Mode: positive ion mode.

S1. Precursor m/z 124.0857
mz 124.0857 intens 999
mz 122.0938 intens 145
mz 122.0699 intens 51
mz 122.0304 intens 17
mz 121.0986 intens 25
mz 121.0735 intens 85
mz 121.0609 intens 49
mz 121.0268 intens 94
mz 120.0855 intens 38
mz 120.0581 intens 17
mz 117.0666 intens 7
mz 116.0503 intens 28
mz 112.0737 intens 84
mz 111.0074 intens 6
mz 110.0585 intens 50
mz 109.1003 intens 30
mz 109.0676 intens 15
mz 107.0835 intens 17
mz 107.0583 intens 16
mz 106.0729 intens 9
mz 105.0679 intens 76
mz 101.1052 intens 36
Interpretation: Ion formula probably C6H10N3+. This ion alone may not settle the call. RT 58 s. Collision energy 7.

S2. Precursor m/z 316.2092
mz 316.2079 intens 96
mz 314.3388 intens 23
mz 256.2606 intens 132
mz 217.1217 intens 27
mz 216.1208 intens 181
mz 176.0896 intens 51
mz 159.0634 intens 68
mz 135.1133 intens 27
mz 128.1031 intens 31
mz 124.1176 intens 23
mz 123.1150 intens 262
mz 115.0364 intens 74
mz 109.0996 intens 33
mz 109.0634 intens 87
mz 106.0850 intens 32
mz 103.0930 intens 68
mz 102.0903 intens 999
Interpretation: Tentatively COC(=O)CCC(=O)OCCN1C(C)(C)CC(O)CC1(C)C (C16H29NO5, [M+H]+). RT 66 s. Collision energy 23.
Peak formulas, by exact mass: 102.0903 C5H12NO+; 109.0634 C7H9O+; 123.1150 C9H15+ (loss of C7H15NO5); 159.0634 C7H11O4+ (loss of C9H19NO); 176.0896 C7H14NO4+ (loss of C9H16O); 216.1208 C10H18NO4+ (loss of C6H12O); 316.2079 C16H30NO5+ precursor
Candidates for C16H29NO5 [M+H]+, with the chance of each: COC(=O)CCC(=O)OCCN1C(C)(C)CC(O)CC1(C)C: 68%; not listed: 32%

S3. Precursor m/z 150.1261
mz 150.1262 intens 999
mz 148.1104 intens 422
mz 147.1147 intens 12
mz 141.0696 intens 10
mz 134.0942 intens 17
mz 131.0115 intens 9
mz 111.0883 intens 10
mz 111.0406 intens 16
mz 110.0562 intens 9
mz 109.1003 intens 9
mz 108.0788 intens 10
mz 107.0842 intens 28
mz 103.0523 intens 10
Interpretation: Ion formula C10H16N+; adduct and structure open. This scan alone may not settle the call. RT 66 s. Collision energy 10.

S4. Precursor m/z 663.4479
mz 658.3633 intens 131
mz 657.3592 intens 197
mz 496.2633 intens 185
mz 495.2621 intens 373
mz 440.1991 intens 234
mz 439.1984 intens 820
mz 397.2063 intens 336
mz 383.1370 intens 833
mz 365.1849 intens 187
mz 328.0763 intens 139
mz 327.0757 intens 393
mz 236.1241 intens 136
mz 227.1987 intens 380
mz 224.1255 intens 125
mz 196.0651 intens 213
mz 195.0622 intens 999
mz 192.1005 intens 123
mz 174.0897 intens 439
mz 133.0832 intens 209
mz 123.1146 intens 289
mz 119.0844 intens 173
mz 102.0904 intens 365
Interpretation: Ion formula probably C42H64O4P+. RT 66 s. Collision energy 51.

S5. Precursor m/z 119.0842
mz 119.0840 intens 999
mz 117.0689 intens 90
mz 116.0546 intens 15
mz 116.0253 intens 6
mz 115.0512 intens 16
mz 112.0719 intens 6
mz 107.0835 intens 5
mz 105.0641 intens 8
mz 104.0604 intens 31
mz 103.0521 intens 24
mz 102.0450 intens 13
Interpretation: Ion formula C9H11+; adduct and structure open. This scan alone may not settle the call. RT 69 s. Collision energy 7.

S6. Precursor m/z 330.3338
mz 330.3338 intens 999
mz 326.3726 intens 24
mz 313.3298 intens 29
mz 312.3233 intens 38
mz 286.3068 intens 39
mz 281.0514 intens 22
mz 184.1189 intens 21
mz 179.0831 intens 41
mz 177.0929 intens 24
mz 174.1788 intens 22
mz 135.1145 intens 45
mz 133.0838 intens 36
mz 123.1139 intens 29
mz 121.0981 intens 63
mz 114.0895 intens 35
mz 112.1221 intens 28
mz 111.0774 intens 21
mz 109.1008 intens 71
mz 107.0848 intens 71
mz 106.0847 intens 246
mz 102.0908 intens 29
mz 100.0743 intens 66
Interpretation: Ion formula probably C20H44NO2+. RT 69 s. Collision energy 24.
Peak formulas, by exact mass: 100.0743 C5H10NO+; 102.0908 C5H12NO+; 106.0847 C4H12NO2+; 107.0848 C8H11+; 109.1008 C8H13+; 114.0895 C6H12NO+; 286.3068 C18H40NO+ (loss of C2H4O); 312.3233 C20H42NO+ (loss of H2O); 330.3338 C20H44NO2+ precursor
Candidates for C20H40O2 [M+NH4]+, with the chance of each: eicosanoate, CCCCCCCCCCCCCCCCCCCC(=O)O: 25%; Methyl nonadecanoate, CCCCCCCCCCCCCCCCCCC(=O)OC: 6%; not listed: 69%

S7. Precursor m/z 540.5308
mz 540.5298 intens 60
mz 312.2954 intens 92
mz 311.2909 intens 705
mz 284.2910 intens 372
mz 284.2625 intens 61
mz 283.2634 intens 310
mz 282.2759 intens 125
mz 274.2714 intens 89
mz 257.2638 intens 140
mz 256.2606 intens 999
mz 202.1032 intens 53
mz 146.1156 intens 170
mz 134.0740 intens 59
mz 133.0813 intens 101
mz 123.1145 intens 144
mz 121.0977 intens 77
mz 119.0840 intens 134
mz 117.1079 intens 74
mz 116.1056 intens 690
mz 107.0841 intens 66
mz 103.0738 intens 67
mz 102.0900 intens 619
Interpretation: Ion formula probably C34H70NO3+. RT 69 s. Collision energy 41.
Peak formulas, by exact mass: 102.0900 C5H12NO+; 103.0738 C5H11O2+; 107.0841 C8H11+; 116.1056 C6H14NO+; 119.0840 C9H11+; 146.1156 C7H16NO2+; 256.2606 C16H34NO+; 274.2714 C16H36NO2+; 282.2759 C18H36NO+; 284.2910 C18H38NO+; 311.2909 C20H39O2+; 540.5298 C34H70NO3+ precursor

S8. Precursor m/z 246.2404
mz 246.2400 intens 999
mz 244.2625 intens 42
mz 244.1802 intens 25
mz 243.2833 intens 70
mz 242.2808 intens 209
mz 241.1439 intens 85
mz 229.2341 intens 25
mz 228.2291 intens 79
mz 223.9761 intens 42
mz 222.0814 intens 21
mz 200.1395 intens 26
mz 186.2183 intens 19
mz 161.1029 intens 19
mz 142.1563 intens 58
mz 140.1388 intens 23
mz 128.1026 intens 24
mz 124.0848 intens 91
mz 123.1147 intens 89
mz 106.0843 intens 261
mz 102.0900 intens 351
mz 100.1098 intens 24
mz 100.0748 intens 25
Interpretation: Ion formula probably C14H32NO2+. RT 69 s. Collision energy 17.

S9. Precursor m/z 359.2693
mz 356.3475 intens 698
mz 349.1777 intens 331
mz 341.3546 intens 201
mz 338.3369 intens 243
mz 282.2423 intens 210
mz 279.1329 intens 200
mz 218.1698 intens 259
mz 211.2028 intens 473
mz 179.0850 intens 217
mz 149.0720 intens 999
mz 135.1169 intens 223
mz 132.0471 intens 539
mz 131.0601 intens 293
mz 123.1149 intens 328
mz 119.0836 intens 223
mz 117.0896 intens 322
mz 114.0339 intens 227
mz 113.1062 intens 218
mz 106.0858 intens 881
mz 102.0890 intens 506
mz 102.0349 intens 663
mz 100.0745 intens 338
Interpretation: Ion formula probably C22H40KO+. This ion alone may not settle the call. RT 72 s. Collision energy 26.

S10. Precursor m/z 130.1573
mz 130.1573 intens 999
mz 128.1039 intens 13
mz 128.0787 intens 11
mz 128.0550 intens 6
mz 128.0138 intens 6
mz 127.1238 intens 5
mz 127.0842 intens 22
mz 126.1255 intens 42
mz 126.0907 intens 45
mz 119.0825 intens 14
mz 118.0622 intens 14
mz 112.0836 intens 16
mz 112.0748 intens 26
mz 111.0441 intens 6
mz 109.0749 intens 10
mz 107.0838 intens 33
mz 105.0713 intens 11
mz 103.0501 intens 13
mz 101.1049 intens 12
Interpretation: No formula scored well. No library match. RT 78 s. Collision energy 8.

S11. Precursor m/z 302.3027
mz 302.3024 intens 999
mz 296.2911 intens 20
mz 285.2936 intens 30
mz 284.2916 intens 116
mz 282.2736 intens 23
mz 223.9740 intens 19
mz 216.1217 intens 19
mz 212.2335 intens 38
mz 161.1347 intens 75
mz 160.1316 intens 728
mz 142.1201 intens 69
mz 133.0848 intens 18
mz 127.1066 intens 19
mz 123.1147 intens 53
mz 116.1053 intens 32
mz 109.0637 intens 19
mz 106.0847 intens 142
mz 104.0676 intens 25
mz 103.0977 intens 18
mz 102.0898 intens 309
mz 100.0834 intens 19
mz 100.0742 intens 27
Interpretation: Ion formula C18H40NO2+; adduct and structure open. This scan alone may not settle the call. RT 81 s. Collision energy 22.
Peak formulas, by exact mass: 160.1316 C8H18NO2+ (loss of C10H22); 284.2916 C18H38NO+ (loss of H2O); 302.3024 C18H40NO2+ precursor

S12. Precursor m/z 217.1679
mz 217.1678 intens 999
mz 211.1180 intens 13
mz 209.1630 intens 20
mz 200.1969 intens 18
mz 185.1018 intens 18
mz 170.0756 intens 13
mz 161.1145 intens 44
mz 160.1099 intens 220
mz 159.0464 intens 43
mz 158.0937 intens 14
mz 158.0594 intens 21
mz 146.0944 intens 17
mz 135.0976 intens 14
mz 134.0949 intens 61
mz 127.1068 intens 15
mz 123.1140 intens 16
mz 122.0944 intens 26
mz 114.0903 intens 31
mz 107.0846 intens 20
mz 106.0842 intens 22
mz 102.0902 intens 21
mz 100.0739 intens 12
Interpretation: Ion formula probably C14H21N2+. RT 81 s. Collision energy 15.
Peak formulas, by exact mass: 107.0846 C8H11+ (loss of C6H10N2); 134.0949 C9H12N+ (loss of C5H9N); 146.0944 C10H12N+ (loss of C4H9N); 160.1099 C11H14N+ (loss of C3H7N); 217.1678 C14H21N2+ precursor

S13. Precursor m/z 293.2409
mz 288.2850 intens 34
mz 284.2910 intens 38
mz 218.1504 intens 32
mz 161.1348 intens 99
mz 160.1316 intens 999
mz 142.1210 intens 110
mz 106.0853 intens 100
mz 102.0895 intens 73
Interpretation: Tentatively Edetol, CC(O)CN(CCN(CC(C)O)CC(C)O)CC(C)O (C14H32N2O4, [M+H]+). This scan alone may not settle the call. RT 84 s. Collision energy 21.
Peak formulas, by exact mass: 102.0895 C5H12NO+ (loss of C9H21NO3); 106.0853 C4H12NO2+ (loss of C10H21NO2); 142.1210 C8H16NO+ (loss of C6H17NO3); 160.1316 C8H18NO2+ (loss of C6H15NO2)
Candidates for C14H32N2O4 [M+H]+, with the chance of each: Edetol, CC(O)CN(CCN(CC(C)O)CC(C)O)CC(C)O: 54%; not listed: 46%

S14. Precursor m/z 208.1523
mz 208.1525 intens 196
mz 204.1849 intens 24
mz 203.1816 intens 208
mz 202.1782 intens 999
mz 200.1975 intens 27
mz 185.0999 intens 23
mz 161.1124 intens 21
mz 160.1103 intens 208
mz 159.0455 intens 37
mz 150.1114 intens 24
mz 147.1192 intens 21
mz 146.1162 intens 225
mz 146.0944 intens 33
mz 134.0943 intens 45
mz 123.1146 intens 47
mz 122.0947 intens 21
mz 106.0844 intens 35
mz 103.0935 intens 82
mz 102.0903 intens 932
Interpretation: Ion formula probably C9H22NO4+. The call may need more than this one scan. RT 84 s. Collision energy 14.

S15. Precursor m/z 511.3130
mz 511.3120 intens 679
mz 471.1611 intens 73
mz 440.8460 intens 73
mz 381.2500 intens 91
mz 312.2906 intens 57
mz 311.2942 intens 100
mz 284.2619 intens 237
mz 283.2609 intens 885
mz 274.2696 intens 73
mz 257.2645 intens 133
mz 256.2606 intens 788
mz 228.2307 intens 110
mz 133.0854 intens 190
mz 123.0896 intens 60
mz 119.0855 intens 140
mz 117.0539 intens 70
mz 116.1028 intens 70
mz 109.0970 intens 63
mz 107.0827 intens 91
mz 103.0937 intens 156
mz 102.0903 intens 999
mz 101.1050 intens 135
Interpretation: Small ions: 133.0854 C6H13O3+, 117.0539 C5H9O3+. Often a marker: 133.0854 (polyethylene glycol unit); isomers are possible. No formula scored well. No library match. RT 85 s. Collision energy 38.

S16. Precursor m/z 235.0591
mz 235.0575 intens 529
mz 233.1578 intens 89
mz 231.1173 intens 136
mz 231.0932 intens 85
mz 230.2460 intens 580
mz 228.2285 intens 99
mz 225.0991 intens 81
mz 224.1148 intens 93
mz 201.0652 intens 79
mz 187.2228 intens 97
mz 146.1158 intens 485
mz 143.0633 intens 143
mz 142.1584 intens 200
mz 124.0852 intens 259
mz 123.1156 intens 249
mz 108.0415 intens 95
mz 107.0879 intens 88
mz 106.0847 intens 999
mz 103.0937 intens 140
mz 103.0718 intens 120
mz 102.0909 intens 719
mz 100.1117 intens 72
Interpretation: Small ions: 124.0852 C6H10N3+, 106.0847 C4H12NO2+, 102.0909 C5H12NO+. No formula scored well. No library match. RT 88 s. Collision energy 16.

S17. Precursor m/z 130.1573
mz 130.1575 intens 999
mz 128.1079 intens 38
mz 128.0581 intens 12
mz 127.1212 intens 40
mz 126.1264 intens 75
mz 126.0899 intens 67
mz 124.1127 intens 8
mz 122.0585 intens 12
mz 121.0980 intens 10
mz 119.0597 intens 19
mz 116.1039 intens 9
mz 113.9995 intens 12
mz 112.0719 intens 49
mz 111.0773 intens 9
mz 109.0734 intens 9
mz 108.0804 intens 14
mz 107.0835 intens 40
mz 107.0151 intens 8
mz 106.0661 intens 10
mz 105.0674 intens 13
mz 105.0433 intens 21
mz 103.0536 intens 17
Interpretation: No formula scored well. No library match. RT 88 s. Collision energy 8.

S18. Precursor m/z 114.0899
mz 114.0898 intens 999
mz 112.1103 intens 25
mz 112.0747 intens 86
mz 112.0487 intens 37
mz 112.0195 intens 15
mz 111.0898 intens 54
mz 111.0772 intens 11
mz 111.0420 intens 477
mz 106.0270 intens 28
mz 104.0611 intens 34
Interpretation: Ion formula probably C6H12NO+. This ion alone may not settle the call. RT 88 s. Collision energy 7.

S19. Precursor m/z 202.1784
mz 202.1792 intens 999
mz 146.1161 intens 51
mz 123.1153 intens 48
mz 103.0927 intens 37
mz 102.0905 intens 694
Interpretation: [M+H]+ of C11H23NO2, probably 4-Hydroxy-1-(2-hydroxyethyl)-2,2,6,6-tetramethylpiperidine, CC1(C)CC(O)CC(C)(C)N1CCO. Likely class: Piperidines. RT 91 s. Collision energy 14.
Peak formulas, by exact mass: 102.0905 C5H12NO+ (loss of C6H12O); 123.1153 C9H15+ (loss of C2H9NO2); 146.1161 C7H16NO2+ (loss of C4H8); 202.1792 C11H24NO2+ precursor
Candidates for C11H23NO2 [M+H]+, with the chance of each: 4-Hydroxy-1-(2-hydroxyethyl)-2,2,6,6-tetramethylpiperidine, CC1(C)CC(O)CC(C)(C)N1CCO: 71%; 1-(2-hydroxyethyl)-2,2,5,6-tetramethylpiperidin-4-ol, CC1C(O)CC(C)(C)N(CCO)C1C: 3%; not listed: 26%

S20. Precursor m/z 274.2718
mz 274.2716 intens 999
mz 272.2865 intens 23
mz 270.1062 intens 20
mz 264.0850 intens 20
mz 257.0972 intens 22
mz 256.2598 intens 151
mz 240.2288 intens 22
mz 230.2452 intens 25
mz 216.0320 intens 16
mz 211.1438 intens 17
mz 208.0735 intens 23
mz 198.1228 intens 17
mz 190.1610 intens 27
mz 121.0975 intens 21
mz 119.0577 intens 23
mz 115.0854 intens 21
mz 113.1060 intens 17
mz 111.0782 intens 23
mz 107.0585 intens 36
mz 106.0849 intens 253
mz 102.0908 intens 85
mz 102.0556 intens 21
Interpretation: Ion formula probably C16H36NO2+. RT 92 s. Collision energy 19.
Peak formulas, by exact mass: 102.0908 C5H12NO+ (loss of C11H24O); 106.0849 C4H12NO2+ (loss of C12H24); 230.2452 C14H32NO+ (loss of C2H4O); 240.2288 C15H30NO+ (loss of CH6O); 274.2716 C16H36NO2+ precursor
Candidates, with the chance of each: Palmitic acid, CCCCCCCCCCCCCCCC(=O)O as [M+NH4]+: 26%; Lauryldiethanolamine, CCCCCCCCCCCCN(CCO)CCO as [M+H]+: 11%; not listed: 63%

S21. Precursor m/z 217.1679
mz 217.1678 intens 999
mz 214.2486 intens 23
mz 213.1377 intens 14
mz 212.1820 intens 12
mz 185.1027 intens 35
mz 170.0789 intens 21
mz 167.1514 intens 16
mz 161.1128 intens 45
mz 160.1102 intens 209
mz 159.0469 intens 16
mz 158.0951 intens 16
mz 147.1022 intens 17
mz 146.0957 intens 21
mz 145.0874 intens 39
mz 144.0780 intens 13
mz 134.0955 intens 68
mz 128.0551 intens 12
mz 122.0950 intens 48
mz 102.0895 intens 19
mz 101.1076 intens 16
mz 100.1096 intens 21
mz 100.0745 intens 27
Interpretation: Ion formula probably C14H21N2+. RT 92 s. Collision energy 15.
Peak formulas, by exact mass: 122.0950 C8H12N+ (loss of C6H9N); 134.0955 C9H12N+ (loss of C5H9N); 145.0874 C10H11N+•; 146.0957 C10H12N+ (loss of C4H9N); 158.0951 C11H12N+ (loss of C3H9N); 160.1102 C11H14N+ (loss of C3H7N); 217.1678 C14H21N2+ precursor

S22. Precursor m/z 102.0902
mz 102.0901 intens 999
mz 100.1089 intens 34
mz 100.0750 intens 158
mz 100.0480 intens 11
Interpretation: Ion formula C5H12NO+; adduct and structure open. May be an in-source fragment. RT 93 s. Collision energy 5.7.

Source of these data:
Source: Homo sapiens
Acquired on: Agilent 6550 QTOF
Method: HILIC positive mode
Material: follicular fluid
Run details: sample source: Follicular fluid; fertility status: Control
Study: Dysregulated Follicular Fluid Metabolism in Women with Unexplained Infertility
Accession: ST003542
